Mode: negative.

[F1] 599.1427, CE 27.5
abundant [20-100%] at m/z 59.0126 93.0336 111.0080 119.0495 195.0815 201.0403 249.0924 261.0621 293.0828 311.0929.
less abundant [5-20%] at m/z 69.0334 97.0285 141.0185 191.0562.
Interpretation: C29H27O14-; most likely C29H28O14 as [M-H]-. No structure assigned.
Annotated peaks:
m/z 191.0562 C7H11O6-
m/z 195.0815 C14H11O-
m/z 201.0403 C8H9O6-
m/z 249.0924 C17H13O2-
m/z 261.0621 C10H13O8-
m/z 293.0828 C18H13O4-
m/z 311.0929 C18H15O5-

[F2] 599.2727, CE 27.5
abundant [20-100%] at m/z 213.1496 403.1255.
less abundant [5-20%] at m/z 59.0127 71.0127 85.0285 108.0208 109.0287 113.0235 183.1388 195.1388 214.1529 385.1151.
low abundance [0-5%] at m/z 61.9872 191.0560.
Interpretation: Formula candidates: C30H39N4O9- (score 0.08, explains 92%). Small ions: 108.0208 C4H2N3O-.

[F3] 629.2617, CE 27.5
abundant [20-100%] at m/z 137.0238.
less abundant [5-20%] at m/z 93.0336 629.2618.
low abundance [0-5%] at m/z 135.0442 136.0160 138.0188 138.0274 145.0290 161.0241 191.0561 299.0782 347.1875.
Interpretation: Formula candidates: C34H37N4O8- (score 0.11, explains 94%).

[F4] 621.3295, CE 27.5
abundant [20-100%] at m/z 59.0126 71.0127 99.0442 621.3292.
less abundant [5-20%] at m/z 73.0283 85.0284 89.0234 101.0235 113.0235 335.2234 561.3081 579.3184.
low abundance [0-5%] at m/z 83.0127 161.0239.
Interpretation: The ion is C33H49O11-.

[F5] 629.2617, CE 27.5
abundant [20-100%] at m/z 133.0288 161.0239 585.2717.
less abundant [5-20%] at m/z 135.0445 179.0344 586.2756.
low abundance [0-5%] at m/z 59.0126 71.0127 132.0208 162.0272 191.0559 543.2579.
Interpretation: Formula candidates: C34H37N4O8- (score 0.09, explains 88%). Neutral losses: CO2 to 585.2717.

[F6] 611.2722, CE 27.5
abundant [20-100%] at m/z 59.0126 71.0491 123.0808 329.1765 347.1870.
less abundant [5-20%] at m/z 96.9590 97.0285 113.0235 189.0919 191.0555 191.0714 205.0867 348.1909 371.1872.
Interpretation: Ion formula probably C30H43O13-.
Annotated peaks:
m/z 123.0808 C8H11O-
m/z 189.0919 C12H13O2-
m/z 191.0714 C11H11O3-
m/z 205.0867 C12H13O3-
m/z 329.1765 C20H25O4-
m/z 347.1870 C20H27O5-
m/z 371.1872 C22H27O5-

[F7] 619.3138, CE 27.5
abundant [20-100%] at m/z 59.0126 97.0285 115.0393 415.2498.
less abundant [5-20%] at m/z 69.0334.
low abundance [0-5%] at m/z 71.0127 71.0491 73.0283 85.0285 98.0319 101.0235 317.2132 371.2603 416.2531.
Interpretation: Formula candidates: C34H43N4O7- (score 0.11, explains 97%).

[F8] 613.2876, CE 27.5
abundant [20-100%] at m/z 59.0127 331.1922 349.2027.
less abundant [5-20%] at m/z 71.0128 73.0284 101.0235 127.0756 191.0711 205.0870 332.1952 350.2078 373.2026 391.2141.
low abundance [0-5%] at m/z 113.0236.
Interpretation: Ion formula probably C30H45O13-.
Annotated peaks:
m/z 191.0711 C11H11O3-
m/z 205.0870 C12H13O3-
m/z 331.1922 C20H27O4-
m/z 349.2027 C20H29O5-
m/z 373.2026 C22H29O5-
m/z 391.2141 C22H31O6-

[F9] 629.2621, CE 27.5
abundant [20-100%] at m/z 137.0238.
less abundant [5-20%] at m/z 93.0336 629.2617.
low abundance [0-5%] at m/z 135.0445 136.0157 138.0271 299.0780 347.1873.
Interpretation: Formula candidates: C34H37N4O8- (score 0.12, explains 92%).

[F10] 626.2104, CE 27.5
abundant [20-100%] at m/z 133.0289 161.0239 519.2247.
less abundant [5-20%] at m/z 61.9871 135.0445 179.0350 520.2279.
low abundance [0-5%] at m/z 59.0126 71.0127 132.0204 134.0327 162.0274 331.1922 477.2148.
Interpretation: Unassigned.

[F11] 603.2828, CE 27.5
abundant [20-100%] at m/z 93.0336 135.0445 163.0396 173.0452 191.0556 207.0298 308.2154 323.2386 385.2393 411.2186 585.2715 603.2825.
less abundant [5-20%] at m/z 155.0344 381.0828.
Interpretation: Formula candidates: C33H39N4O7- (score 0.24, explains 90%).

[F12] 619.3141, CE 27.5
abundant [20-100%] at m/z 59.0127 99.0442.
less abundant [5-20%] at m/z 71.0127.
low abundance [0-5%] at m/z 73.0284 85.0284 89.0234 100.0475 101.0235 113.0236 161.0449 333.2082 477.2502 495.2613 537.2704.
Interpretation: Formula candidates: C34H43N4O7- (score 0.11, explains 93%).

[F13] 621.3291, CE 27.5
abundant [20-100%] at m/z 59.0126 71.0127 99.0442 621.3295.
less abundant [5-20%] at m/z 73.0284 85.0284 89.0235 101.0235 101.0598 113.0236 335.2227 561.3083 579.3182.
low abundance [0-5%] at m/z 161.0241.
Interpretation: The ion is C33H49O11-.

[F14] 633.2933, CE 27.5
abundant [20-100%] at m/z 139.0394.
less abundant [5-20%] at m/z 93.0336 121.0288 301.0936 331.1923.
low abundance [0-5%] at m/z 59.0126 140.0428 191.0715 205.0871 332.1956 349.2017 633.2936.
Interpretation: Formula candidates: C34H41N4O8- (score 0.09, explains 94%).

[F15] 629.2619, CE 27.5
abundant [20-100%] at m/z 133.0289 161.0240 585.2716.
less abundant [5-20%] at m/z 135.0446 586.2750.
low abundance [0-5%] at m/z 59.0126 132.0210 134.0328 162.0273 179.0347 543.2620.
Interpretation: Formula candidates: C34H37N4O8- (score 0.08, explains 84%). Neutral losses: CO2 to 585.2716.

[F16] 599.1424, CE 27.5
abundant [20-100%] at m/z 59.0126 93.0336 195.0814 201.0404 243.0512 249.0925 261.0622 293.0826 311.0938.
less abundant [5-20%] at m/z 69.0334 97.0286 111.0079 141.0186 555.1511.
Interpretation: C29H27O14-; most likely C29H28O14 as [M-H]-. No structure assigned.
Annotated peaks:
m/z 195.0814 C14H11O-
m/z 201.0404 C8H9O6-
m/z 243.0512 C10H11O7-
m/z 249.0925 C17H13O2-
m/z 261.0622 C10H13O8-
m/z 293.0826 C18H13O4-
m/z 311.0938 C18H15O5-
m/z 555.1511 C28H27O12- (CO2 lost)

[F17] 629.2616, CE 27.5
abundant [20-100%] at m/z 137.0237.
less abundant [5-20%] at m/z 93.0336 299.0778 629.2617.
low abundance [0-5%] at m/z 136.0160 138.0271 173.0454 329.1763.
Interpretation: Formula candidates: C34H37N4O8- (score 0.09, explains 91%).

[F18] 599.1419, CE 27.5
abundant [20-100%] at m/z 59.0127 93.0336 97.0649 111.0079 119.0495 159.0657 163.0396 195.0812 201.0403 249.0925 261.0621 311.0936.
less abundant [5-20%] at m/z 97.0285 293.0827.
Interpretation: C29H27O14-; most likely C29H28O14 as [M-H]-. No structure assigned.
Annotated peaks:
m/z 159.0657 C7H11O4-
m/z 163.0396 C9H7O3-
m/z 195.0812 C14H11O-
m/z 201.0403 C8H9O6-
m/z 249.0925 C17H13O2-
m/z 261.0621 C10H13O8-
m/z 293.0827 C18H13O4-
m/z 311.0936 C18H15O5-

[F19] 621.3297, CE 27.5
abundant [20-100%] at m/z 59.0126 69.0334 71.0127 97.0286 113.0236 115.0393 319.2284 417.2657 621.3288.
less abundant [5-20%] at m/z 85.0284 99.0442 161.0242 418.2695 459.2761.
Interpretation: C33H49O11-; most likely C33H50O11 as [M-H]-. No structure assigned.

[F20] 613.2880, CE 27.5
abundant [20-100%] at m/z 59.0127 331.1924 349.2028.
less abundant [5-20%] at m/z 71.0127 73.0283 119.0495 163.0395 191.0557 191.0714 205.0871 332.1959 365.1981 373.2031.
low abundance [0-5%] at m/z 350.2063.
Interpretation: Ion formula probably C30H45O13-.
Annotated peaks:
m/z 163.0395 C9H7O3-
m/z 191.0557 C7H11O6-
m/z 191.0714 C11H11O3-
m/z 205.0871 C12H13O3-
m/z 331.1924 C20H27O4-
m/z 349.2028 C20H29O5-
m/z 365.1981 C20H29O6-
m/z 373.2031 C22H29O5-

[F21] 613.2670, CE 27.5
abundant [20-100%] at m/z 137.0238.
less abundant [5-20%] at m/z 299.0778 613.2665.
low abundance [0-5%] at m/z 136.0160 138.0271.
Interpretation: Ion formula probably C34H37N4O7-.

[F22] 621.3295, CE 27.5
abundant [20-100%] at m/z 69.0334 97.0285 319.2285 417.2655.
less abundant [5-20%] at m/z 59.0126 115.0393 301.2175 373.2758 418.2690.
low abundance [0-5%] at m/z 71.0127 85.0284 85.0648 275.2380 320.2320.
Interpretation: C33H49O11-; most likely C33H50O11 as [M-H]-. No structure assigned.

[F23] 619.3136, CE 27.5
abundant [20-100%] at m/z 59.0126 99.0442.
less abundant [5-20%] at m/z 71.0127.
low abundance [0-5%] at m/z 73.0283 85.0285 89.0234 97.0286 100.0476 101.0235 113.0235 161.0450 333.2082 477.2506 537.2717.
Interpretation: Formula candidates: C34H43N4O7- (score 0.11, explains 96%).

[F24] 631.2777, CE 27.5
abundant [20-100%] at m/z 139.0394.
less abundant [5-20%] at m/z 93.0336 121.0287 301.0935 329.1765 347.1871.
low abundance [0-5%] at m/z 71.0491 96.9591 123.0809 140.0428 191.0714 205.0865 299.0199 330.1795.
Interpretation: Ion formula probably C33H43O12-.
Annotated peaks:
m/z 139.0394 C7H7O3-
m/z 301.0935 C13H17O8-
m/z 329.1765 C20H25O4-
m/z 347.1871 C20H27O5-

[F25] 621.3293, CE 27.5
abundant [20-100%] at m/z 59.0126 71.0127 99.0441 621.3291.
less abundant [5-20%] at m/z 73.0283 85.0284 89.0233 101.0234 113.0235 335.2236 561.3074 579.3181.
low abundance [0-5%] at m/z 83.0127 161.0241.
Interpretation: The ion is C33H49O11-.

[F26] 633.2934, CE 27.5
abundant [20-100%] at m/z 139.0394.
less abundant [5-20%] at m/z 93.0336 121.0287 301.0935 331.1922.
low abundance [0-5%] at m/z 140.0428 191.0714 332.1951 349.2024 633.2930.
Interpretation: Formula candidates: C34H41N4O8- (score 0.10, explains 93%).

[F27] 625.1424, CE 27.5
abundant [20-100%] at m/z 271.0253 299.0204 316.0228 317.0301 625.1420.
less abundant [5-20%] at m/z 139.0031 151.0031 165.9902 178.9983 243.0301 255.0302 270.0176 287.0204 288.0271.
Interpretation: [M-H]- of C27H30O17; probably myricetin-3-rutinoside, CC1OC(OCC2OC(Oc3c(-c4cc(O)c(O)c(O)c4)oc4cc(O)cc(O)c4c3=O)C(O)C(O)C2O)C(O)C(O)C1O or a near isomer. Class: Flavonoids.
Annotated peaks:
m/z 243.0301 C13H7O5-
m/z 316.0228 C15H8O8-•
m/z 317.0301 C15H9O8-
m/z 625.1420 C27H29O17- precursor

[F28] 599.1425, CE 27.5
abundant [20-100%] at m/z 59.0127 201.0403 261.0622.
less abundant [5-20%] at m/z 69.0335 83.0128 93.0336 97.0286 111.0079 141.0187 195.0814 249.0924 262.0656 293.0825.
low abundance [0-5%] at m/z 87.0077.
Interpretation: C29H27O14-; most likely C29H28O14 as [M-H]-. No structure assigned.
Annotated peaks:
m/z 141.0187 C6H5O4-
m/z 195.0814 C14H11O-
m/z 201.0403 C8H9O6-
m/z 249.0924 C17H13O2-
m/z 261.0622 C10H13O8-
m/z 293.0825 C18H13O4-

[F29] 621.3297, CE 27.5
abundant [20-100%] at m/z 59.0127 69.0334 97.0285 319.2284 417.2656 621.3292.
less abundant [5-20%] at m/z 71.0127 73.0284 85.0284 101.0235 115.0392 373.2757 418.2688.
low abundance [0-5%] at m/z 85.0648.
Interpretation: C33H49O11-; most likely C33H50O11 as [M-H]-. No structure assigned.

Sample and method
Study organism: Solidago canadensis
Acquired on: Q Exactive
Data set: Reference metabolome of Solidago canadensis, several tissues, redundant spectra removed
